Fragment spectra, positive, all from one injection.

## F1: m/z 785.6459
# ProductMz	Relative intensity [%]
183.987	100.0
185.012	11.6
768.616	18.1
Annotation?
Best ion formula, uncertain: C45H90N2O6P+. A better scan would help confirm this. It comes off at 58.9 min.

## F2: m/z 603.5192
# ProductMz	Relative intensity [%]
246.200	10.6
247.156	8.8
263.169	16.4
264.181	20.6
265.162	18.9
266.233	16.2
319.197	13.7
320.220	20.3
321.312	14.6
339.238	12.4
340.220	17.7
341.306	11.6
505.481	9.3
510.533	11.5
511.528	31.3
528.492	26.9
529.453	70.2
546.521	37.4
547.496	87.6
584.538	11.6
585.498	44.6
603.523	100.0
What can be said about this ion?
Not annotated. It comes off at 58.9 min.

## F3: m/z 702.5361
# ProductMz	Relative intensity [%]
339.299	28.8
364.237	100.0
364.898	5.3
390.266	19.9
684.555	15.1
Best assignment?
Likely formula C39H76NO7P ([M+H]+, ion C39H77NO7P+). A better scan would help confirm this. It comes off at 59.0 min.

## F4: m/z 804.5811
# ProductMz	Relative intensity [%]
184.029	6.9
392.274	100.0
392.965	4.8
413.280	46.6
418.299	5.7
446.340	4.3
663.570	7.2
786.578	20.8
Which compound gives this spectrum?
Composition C47H83NO7P+; not identified further. A better scan would help confirm this. It comes off at 59.2 min.

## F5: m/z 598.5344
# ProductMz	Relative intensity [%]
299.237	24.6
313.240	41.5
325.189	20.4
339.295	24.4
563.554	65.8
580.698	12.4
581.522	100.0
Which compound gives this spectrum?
Best ion formula, uncertain: C36H72NO5+. A better scan would help confirm this. Some main peaks are unassigned, so the spectrum may be mixed. It comes off at 59.3 min.

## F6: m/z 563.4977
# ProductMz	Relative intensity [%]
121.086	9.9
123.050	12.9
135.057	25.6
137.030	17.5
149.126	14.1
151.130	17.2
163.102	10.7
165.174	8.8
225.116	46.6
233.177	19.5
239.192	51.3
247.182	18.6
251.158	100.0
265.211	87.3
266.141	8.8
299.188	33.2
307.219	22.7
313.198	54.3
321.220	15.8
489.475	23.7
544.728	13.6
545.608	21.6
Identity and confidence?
Composition C36H67O4+; not identified further. A better scan would help confirm this. Some main peaks are unassigned, so the spectrum may be mixed. It comes off at 59.3 min.

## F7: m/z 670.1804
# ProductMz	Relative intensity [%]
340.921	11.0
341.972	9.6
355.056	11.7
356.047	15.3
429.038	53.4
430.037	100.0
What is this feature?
Reads as siloxane background ion. A better scan would help confirm this. It comes off at 59.3 min.

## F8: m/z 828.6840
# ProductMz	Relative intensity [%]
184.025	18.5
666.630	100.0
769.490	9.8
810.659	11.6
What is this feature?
Best ion formula, uncertain: C48H94NO9+. It comes off at 59.4 min.

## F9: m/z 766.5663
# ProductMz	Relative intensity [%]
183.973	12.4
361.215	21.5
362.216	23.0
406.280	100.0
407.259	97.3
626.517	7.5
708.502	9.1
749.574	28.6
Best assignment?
Best ion formula, uncertain: C44H81NO7P+. A better scan would help confirm this. It comes off at 59.5 min.

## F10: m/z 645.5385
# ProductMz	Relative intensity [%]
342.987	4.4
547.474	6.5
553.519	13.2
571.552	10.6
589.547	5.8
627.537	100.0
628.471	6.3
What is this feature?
Best ion formula, uncertain: C41H73O5+. It comes off at 59.5 min.

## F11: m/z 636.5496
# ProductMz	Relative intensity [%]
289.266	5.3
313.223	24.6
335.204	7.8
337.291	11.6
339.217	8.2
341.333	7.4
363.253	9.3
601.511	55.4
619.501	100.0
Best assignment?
Best ion formula, uncertain: C39H74NO5+. Some main peaks are unassigned, so the spectrum may be mixed. It comes off at 59.7 min.

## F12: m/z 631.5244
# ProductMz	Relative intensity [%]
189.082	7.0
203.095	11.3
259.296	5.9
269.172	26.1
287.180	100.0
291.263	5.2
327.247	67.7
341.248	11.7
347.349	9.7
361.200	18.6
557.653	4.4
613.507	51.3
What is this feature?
Best ion formula, uncertain: C40H71O5+. A better scan would help confirm this. It comes off at 59.8 min.

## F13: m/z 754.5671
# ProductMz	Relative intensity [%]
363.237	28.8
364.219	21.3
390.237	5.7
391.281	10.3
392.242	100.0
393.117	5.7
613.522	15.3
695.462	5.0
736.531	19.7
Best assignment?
Composition C43H81NO7P+; not identified further. A better scan would help confirm this. It comes off at 59.8 min.

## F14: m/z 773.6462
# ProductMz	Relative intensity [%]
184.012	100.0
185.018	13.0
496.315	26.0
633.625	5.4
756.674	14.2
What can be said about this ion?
A weak lead: SM 39:1;O2, C44H89N2O6P, [M+H]+. It comes off at 59.9 min.
Fragment ions: 633.625: C41H81N2O2+

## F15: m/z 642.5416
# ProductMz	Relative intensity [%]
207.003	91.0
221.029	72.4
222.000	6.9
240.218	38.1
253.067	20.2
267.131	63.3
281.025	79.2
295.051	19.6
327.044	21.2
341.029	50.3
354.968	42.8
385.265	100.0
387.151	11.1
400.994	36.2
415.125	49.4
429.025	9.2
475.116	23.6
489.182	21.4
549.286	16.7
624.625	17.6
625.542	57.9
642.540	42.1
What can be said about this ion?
Best ion formula, uncertain: C41H72NO4+. A better scan would help confirm this. Some main peaks are unassigned, so the spectrum may be mixed. It comes off at 59.9 min.

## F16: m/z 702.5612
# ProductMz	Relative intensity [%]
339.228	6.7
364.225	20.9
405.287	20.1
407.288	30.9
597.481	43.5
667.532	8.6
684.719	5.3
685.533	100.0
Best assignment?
Best ion formula, uncertain: C43H76NO6+. It comes off at 59.9 min.
Fragment ions: 364.225: C24H30NO2+ | 685.533: C43H73O6+ (loss of NH3)

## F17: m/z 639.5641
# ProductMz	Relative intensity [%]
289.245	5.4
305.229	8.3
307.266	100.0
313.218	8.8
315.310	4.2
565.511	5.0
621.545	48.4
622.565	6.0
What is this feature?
Best ion formula, uncertain: C43H75O3+. A better scan would help confirm this. It comes off at 60.0 min.

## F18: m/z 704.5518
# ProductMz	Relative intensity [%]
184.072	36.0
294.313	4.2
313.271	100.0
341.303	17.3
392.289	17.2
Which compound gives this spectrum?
A weak lead: PE O-34:1, C39H78NO7P, [M+H]+. It comes off at 60.0 min.
Fragment ions: 184.072: C5H15NO4P+ | 294.313: C20H40N+ | 313.271: C19H37O3+ | 341.303: C21H41O3+ | 392.289: C20H43NO4P+

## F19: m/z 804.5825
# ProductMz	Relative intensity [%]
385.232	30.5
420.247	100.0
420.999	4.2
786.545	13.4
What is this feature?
Composition C47H83NO7P+; not identified further. A better scan would help confirm this. It comes off at 60.2 min.
Fragment ions: 385.232: C17H38O7P+ | 420.247: C20H39NO6P+

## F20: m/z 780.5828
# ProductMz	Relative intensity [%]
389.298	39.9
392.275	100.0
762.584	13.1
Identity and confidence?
Best ion formula, uncertain: C45H83NO7P+. It comes off at 60.2 min.

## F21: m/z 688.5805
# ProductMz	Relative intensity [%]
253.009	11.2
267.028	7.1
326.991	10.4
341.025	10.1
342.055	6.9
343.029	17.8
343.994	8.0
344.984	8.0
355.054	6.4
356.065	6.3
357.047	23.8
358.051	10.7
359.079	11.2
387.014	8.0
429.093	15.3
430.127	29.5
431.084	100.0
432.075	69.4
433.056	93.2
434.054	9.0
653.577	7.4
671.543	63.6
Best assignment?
Composition C43H78NO5+; not identified further. A better scan would help confirm this. Some main peaks are unassigned, so the spectrum may be mixed. It comes off at 60.3 min.

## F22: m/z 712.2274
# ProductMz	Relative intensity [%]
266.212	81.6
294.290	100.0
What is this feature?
Ranked ion formulas (unconfirmed): C30H44NNaO15P+ 0.18. It comes off at 60.3 min.

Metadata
Organism: Mus musculus
Strain: C57BL/6J
Method: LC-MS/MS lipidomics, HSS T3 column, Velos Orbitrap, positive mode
Material: lung
Dataset: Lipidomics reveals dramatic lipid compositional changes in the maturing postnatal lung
